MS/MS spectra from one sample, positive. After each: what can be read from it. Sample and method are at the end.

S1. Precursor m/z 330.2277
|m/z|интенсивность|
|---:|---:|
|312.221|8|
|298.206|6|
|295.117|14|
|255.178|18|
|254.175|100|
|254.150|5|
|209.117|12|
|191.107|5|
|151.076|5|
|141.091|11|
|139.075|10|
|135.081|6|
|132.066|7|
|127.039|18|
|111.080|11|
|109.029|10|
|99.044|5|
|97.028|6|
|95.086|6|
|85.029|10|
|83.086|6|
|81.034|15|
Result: Best ion formula, uncertain: C17H32NO5+. A better scan would help confirm this. Retention 2.7 min.
Annotated peaks: 81.034: C5H5O+ | 83.086: C6H11+ | 85.029: C4H5O2+ | 95.086: C7H11+ | 97.028: C5H5O2+ | 99.044: C5H7O2+ | 109.029: C6H5O2+ | 111.080: C7H11O+ | 127.039: C6H7O3+ | 135.081: C9H11O+ | 139.075: C8H11O2+ | 141.091: C8H13O2+ | 151.076: C9H11O2+ | 254.175: C14H24NO3+ (loss of C3H8O2)

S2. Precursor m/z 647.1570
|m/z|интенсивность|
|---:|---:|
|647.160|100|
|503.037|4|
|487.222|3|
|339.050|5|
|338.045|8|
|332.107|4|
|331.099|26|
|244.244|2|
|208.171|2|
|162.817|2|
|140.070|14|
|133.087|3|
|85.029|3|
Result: Likely isorhamnetin-3-O-rutinoside, COc1cc(-c2oc3cc(O)cc(O)c3c(=O)c2OC2OC(COC3OC(C)C(O)C(O)C3O)C(O)C(O)C2O)ccc1O or a close isomer (C28H32O16, [M+Na]+). Likely class: Flavonoids. A better scan would help confirm this. Retention 2.7 min.
Chance of each structure for C28H32O16 [M+Na]+: isorhamnetin-3-O-rutinoside, COc1cc(-c2oc3cc(O)cc(O)c3c(=O)c2OC2OC(COC3OC(C)C(O)C(O)C3O)C(O)C(O)C2O)ccc1O (13%) | Isorhamnetin 3-O-neohesperidoside, COc1cc(-c2oc3cc(O)cc(O)c3c(=O)c2OC2OC(CO)C(O)C(O)C2OC2OC(C)C(O)C(O)C2O)ccc1O (8%) | 7-O-Methylrutin, COc1cc(O)c2c(=O)c(OC3OC(COC4OC(C)C(O)C(O)C4O)C(O)C(O)C3O)c(-c3ccc(O)c(O)c3)oc2c1 (4%) | other (75%)
Annotated peaks: 85.029: C4H5O2+ | 331.099: C12H20NaO9+ | 339.050: C18H11O7+ | 647.160: C28H32NaO16+ precursor

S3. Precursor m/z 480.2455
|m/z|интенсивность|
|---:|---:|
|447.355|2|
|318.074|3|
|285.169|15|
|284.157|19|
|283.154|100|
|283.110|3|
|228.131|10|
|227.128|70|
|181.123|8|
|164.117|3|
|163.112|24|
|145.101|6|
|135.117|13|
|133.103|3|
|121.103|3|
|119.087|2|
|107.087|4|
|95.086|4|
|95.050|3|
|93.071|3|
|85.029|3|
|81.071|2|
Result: Best ion formula, uncertain: C21H38NO11+. Retention 2.7 min.
Annotated peaks: 95.086: C7H11+ | 135.117: C10H15+ | 145.101: C11H13+ | 163.112: C11H15O+ | 181.123: C11H17O2+ | 227.128: C12H19O4+ | 283.154: C15H23O5+ | 285.169: C15H25O5+

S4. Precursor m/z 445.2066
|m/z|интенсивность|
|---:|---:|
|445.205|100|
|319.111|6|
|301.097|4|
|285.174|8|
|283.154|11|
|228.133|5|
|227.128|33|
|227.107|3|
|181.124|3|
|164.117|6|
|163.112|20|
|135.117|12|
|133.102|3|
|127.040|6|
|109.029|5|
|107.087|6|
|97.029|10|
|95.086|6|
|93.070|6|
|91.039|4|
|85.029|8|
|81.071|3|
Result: Precursor loses C6H10O5 to 283.154. Fragments with one fitting formula: 163.112 C11H15O+, 135.117 C10H15+, 97.029 C5H5O2+, 95.086 C7H11+, 93.070 C7H9+, 91.039 C3H7O3+, 81.071 C6H9+. No confident formula. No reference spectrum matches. Retention 2.7 min.

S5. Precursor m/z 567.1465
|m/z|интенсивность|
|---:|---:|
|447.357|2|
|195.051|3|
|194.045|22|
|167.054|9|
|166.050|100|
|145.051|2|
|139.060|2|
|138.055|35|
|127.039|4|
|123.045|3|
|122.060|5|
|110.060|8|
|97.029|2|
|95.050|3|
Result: Fragments with one fitting formula: 138.055 C7H8NO2+, 110.060 C6H8NO+. No confident formula. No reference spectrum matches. Retention 2.7 min.

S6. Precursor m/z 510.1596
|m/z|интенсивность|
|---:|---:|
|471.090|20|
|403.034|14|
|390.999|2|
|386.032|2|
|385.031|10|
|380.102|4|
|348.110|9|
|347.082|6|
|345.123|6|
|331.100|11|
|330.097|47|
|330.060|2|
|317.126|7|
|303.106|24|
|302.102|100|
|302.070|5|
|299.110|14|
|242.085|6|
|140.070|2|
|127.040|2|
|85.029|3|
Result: Best ion formula, uncertain: C23H28NO12+. A better scan would help confirm this. Retention 2.7 min.
Annotated peaks: 302.102: C16H16NO5+ | 330.097: C17H16NO6+

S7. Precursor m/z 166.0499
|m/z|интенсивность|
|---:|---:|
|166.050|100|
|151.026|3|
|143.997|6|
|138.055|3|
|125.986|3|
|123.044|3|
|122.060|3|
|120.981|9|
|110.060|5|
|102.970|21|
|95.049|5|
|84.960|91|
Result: Reads as calcium adduct ion (CaC2H12N3O3+). Retention 2.7 min.

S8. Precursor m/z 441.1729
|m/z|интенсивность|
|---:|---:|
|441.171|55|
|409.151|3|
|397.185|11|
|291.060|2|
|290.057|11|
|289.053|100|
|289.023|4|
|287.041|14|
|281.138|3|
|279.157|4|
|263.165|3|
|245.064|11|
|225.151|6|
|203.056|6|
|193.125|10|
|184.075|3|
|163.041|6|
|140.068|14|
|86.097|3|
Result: C19H30NaO10+; most likely C19H30O10 as [M+Na]+. No structure assigned. This ion alone may not settle the call. Retention 2.7 min.
Annotated peaks: 203.056: C8H11O6+ | 289.053: C9H14NaO9+ | 397.185: C18H30NaO8+ (loss of CO2) | 441.171: C19H30NaO10+ precursor

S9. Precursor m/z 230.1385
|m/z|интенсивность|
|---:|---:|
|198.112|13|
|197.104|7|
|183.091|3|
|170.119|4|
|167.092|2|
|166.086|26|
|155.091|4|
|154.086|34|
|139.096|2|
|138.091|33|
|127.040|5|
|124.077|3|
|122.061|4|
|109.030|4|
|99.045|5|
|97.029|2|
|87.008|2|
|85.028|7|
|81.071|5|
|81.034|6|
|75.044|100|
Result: C11H20NO4+; most likely C11H19NO4 as [M+H]+. No structure assigned. Retention 2.7 min.
Annotated peaks: 75.044: C3H7O2+ | 81.034: C5H5O+ | 81.071: C6H9+ | 85.028: C4H5O2+ | 99.045: C5H7O2+ | 138.091: C8H12NO+ (loss of C3H8O3) | 154.086: C8H12NO2+ (loss of C3H8O2) | 166.086: C9H12NO2+ (loss of C2H8O2) | 198.112: C10H16NO3+ (loss of CH4O)

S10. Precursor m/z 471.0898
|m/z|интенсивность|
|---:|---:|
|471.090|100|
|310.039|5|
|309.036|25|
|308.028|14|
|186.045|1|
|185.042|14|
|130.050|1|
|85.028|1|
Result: Likely Kaempferol-3-O-glucoside, O=c1c(OC2OC(CO)C(O)C(O)C2O)c(-c2ccc(O)cc2)oc2cc(O)cc(O)c12 or a close isomer (C21H20O11, [M+Na]+). Likely class: Flavonoids. Retention 2.7 min.
Chance of each structure for C21H20O11 [M+Na]+: Kaempferol-3-O-glucoside, O=c1c(OC2OC(CO)C(O)C(O)C2O)c(-c2ccc(O)cc2)oc2cc(O)cc(O)c12 (82%) | kaempferol 3-O-glucofuranoside, O=c1c(OC2OC(C(O)CO)C(O)C2O)c(-c2ccc(O)cc2)oc2cc(O)cc(O)c12 (4%) | other (14%)
Annotated peaks: 185.042: C6H10NaO5+ | 308.028: C15H9NaO6+• | 309.036: C15H10NaO6+ | 471.090: C21H20NaO11+ precursor

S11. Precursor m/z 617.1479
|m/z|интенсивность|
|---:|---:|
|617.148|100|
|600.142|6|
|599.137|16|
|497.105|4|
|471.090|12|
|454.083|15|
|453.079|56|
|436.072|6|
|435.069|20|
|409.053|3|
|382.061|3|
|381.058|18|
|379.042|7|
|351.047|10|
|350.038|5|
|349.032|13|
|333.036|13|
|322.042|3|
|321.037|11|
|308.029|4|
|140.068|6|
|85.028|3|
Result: Likely 2''-O-rhamnosylisoorietin, CC1OC(OC2C(c3c(O)cc4oc(-c5ccc(O)c(O)c5)cc(=O)c4c3O)OC(CO)C(O)C2O)C(O)C(O)C1O or a close isomer (C27H30O15, [M+Na]+). Retention 2.7 min.
Chance of each structure for C27H30O15 [M+Na]+: 2''-O-rhamnosylisoorietin, CC1OC(OC2C(c3c(O)cc4oc(-c5ccc(O)c(O)c5)cc(=O)c4c3O)OC(CO)C(O)C2O)C(O)C(O)C1O (33%) | Orientin 2''-O-rhamnoside, CC1OC(OC2C(c3c(O)cc(O)c4c(=O)cc(-c5ccc(O)c(O)c5)oc34)OC(CO)C(O)C2O)C(O)C(O)C1O (4%) | other (63%)
Annotated peaks: 85.028: C4H5O2+ | 321.037: C16H10NaO6+ | 333.036: C17H10NaO6+ | 349.032: C17H10NaO7+ | 351.047: C17H12NaO7+ | 379.042: C18H12NaO8+ | 381.058: C18H14NaO8+ | 409.053: C19H14NaO9+ | 435.069: C21H16NaO9+ | 453.079: C21H18NaO10+ | 471.090: C21H20NaO11+ | 497.105: C23H22NaO11+ | 599.137: C27H28NaO14+ (loss of H2O) | 617.148: C27H30NaO15+ precursor

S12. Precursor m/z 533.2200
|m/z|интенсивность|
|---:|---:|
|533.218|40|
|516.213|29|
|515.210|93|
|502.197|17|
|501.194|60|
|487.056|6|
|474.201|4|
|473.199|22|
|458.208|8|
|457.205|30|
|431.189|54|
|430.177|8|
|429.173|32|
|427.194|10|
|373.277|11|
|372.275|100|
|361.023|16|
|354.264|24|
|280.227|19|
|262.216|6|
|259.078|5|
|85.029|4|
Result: C22H38NaO13+; most likely C22H38O13 as [M+Na]+. No structure assigned. Retention 2.8 min.
Annotated peaks: 85.029: C4H5O2+ | 259.078: C9H16NaO7+ | 427.194: C19H32NaO9+ | 429.173: C18H30NaO10+ | 431.189: C18H32NaO10+ | 457.205: C20H34NaO10+ (loss of C2H4O3) | 473.199: C20H34NaO11+ (loss of C2H4O2) | 501.194: C21H34NaO12+ (loss of CH4O) | 515.210: C22H36NaO12+ (loss of H2O) | 533.218: C22H38NaO13+ precursor

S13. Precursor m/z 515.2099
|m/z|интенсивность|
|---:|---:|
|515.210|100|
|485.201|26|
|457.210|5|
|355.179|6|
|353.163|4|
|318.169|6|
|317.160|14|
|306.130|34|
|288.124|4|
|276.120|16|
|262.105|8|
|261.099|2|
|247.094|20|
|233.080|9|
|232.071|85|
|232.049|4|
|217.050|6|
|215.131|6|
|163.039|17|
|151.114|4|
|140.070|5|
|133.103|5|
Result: Best ion formula, uncertain: C22H36NaO12+. This ion alone may not settle the call. Retention 2.8 min.
Annotated peaks: 163.039: C9H7O3+ | 217.050: C12H9O4+ | 232.071: C11H13NaO4+• | 233.080: C11H14NaO4+ | 247.094: C12H16NaO4+ | 317.160: C15H25O7+ | 485.201: C21H34NaO11+ (loss of CH2O) | 515.210: C22H36NaO12+ precursor

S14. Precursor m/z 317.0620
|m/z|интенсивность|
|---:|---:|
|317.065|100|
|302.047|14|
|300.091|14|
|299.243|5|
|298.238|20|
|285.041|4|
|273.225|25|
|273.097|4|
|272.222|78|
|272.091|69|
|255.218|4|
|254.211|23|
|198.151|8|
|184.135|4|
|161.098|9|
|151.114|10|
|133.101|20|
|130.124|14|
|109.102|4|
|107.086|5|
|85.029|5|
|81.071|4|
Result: Fragments with one fitting formula: 133.101 C10H13+, 107.086 C8H11+, 85.029 C4H5O2+, 81.071 C6H9+. No confident formula. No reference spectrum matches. Retention 2.8 min.

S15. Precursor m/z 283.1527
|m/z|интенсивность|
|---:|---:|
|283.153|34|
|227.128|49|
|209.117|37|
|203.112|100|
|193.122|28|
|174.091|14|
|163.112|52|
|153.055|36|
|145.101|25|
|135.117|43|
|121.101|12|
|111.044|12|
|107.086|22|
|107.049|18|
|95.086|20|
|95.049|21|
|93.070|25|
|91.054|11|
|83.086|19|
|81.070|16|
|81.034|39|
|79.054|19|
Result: C15H23O5+; most likely C15H22O5 as [M+H]+. No structure assigned. A better scan would help confirm this. Retention 2.8 min.
Annotated peaks: 79.054: C6H7+ | 81.034: C5H5O+ | 81.070: C6H9+ | 83.086: C6H11+ | 91.054: C7H7+ | 93.070: C7H9+ | 95.049: C6H7O+ | 95.086: C7H11+ | 107.049: C7H7O+ | 107.086: C8H11+ | 111.044: C6H7O2+ | 135.117: C10H15+ | 145.101: C11H13+ | 153.055: C8H9O3+ | 163.112: C11H15O+ | 193.122: C12H17O2+ (loss of C3H6O3) | 209.117: C12H17O3+ (loss of C3H6O2) | 227.128: C12H19O4+ (loss of C3H4O) | 283.153: C15H23O5+ precursor

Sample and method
Sample origin: Zea mays
Instrument: Q-Exactive
Preparation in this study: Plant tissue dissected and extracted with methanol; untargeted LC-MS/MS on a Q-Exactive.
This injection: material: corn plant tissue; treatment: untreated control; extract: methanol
Study: Corn-Bacillus Interaction V
